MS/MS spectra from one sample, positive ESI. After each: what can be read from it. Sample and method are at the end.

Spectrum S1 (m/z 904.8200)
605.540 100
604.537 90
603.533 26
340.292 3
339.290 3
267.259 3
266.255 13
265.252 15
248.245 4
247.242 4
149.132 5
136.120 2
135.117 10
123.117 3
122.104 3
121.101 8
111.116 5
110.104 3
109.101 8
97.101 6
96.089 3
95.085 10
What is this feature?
The ion is C57H108NO6+. The selected precursor is its M+2 isotope peak. Elutes at 1671 s.

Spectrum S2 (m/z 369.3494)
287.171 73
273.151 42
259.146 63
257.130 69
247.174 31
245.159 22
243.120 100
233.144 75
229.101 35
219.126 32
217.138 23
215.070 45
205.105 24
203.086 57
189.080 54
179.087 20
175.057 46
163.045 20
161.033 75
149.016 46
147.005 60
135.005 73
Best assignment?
The ion is C27H45+. This scan alone may not settle the call. Much of the strong signal is not assigned to this ion. Elutes at 1662 s.

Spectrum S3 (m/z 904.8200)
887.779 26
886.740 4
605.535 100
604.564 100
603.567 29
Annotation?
Best ion formula, uncertain: C57H108NO6+. The selected precursor is its M+2 isotope peak. Elutes at 1671 s.

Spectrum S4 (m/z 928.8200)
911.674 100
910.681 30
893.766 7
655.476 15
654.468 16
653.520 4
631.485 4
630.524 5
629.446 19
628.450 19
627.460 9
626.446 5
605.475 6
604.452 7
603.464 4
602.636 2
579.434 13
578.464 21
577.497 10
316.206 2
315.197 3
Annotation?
Best ion formula, uncertain: C59H108NO6+. The selected precursor is its M+2 isotope peak. Elutes at 1660 s.

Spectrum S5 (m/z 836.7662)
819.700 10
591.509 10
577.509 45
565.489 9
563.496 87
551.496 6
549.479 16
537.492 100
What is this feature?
The ion is C52H102NO6+. This scan alone may not settle the call. Elutes at 1656 s.

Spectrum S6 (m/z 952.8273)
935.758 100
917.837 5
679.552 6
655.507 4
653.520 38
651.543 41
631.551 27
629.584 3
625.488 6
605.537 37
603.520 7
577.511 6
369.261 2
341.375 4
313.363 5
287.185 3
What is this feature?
Best ion formula, uncertain: C61H110NO6+. Elutes at 1670 s.

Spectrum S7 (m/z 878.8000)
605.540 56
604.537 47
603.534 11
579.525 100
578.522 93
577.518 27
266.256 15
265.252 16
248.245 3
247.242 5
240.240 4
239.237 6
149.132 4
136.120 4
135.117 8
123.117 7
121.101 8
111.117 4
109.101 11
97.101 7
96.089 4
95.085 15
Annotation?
Fragments with one fitting formula: 135.117 C10H15+, 123.117 C9H15+, 121.101 C9H13+, 109.101 C8H13+, 97.101 C7H13+, 95.085 C7H11+. No formula scored well. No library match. Elutes at 1669 s.

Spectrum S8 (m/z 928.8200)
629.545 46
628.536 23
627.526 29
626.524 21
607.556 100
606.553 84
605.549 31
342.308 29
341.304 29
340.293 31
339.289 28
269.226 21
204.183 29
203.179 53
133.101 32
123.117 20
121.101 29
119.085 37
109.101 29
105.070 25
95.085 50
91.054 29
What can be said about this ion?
The ion is C59H108NO6+. Likely class: Glycerolipids. The selected precursor is its M+2 isotope peak. Elutes at 1669 s.

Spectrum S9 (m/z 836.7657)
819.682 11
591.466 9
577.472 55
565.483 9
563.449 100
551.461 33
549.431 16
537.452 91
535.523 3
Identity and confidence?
Best ion formula, uncertain: C52H102NO6+. Much of the strong signal is not assigned to this ion. Elutes at 1666 s.

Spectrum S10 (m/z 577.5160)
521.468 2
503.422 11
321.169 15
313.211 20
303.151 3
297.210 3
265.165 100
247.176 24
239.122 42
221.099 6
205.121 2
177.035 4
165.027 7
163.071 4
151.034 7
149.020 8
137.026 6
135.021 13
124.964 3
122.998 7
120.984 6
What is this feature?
The ion is C37H69O4+. This scan alone may not settle the call. Much of the strong signal is not assigned to this ion. Elutes at 1671 s.

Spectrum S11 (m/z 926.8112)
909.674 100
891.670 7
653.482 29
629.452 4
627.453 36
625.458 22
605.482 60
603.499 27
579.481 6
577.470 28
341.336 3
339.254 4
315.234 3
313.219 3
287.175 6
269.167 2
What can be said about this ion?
Best ion formula, uncertain: C59H108NO6+. This scan alone may not settle the call. Much of the strong signal is not assigned to this ion. Elutes at 1665 s.

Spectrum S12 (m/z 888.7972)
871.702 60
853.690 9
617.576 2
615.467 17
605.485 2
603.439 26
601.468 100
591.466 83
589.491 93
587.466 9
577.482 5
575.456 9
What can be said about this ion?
Best ion formula, uncertain: C56H106NO6+. Much of the strong signal is not assigned to this ion. Elutes at 1667 s.

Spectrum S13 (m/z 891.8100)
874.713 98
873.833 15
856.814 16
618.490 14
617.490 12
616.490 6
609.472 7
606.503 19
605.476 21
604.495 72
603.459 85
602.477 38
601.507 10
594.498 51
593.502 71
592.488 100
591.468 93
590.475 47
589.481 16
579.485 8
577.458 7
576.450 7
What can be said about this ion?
Best ion formula, uncertain: C55H107N2O6+. Another ion of the same compound would help confirm this. Much of the strong signal is not assigned to this ion. Elutes at 1664 s.

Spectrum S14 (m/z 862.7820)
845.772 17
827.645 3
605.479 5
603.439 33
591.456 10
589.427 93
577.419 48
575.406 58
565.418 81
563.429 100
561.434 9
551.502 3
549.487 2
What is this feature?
Best ion formula, uncertain: C54H104NO6+. Much of the strong signal is not assigned to this ion. Elutes at 1667 s.

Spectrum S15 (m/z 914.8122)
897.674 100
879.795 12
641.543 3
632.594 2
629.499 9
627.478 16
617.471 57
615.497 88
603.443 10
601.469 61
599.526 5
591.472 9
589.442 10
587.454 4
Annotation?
The ion is C58H108NO6+. This scan alone may not settle the call. Elutes at 1663 s.

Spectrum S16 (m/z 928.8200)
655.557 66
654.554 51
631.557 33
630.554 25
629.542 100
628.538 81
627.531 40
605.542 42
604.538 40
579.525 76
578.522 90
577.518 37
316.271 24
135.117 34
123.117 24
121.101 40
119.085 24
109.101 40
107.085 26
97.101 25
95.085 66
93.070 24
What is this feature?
The ion is C59H108NO6+. The selected precursor is its M+2 isotope peak. Elutes at 1659 s.

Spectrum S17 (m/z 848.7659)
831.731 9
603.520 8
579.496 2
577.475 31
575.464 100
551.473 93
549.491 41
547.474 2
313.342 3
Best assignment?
Best ion formula, uncertain: C53H102NO6+. Much of the strong signal is not assigned to this ion. Elutes at 1661 s.

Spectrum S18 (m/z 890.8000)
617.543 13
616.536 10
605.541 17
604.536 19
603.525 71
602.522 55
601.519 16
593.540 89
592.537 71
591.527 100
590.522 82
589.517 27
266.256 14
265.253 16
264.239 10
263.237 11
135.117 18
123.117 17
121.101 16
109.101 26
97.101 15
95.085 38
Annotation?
Best ion formula, uncertain: C56H106NO6+. The selected precursor is its M+2 isotope peak. Elutes at 1666 s.

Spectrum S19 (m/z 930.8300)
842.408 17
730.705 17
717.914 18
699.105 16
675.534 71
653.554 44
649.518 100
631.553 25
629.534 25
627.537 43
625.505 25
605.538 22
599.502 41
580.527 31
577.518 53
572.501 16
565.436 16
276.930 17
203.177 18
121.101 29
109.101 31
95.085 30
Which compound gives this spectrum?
Fragments with one fitting formula: 121.101 C9H13+, 109.101 C8H13+, 95.085 C7H11+. No formula scored well. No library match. Elutes at 1664 s.

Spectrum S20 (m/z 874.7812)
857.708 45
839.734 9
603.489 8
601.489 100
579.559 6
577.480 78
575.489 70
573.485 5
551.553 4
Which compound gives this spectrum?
Best ion formula, uncertain: C55H104NO6+. This scan alone may not settle the call. Elutes at 1659 s.
Fragment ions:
577.480 C36H65O5+
575.489 C36H65NO4+•
573.485 C37H65O4+

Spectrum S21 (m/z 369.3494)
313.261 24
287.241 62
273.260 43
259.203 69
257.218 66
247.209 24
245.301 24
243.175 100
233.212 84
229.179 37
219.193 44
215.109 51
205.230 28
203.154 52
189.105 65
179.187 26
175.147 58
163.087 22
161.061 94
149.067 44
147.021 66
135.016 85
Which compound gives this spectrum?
Best ion formula, uncertain: C27H45+. This scan alone may not settle the call. Much of the strong signal is not assigned to this ion. Elutes at 1672 s.

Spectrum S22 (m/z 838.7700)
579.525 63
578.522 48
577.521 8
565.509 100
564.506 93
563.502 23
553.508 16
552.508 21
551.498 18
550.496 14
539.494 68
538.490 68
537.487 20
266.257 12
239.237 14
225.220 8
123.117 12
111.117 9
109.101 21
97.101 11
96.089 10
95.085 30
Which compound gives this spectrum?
Fragments with one fitting formula: 123.117 C9H15+, 111.117 C8H15+, 109.101 C8H13+, 97.101 C7H13+, 95.085 C7H11+. No formula scored well. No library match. Elutes at 1662 s.

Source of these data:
Organism: Homo sapiens
Mass spectrometer: LTQ Velos ETD
Clinical group: undiagnosed disease network participant (proband or relative)
Material: blood plasma
Method: LC-MS/MS lipidomics positive mode
Project: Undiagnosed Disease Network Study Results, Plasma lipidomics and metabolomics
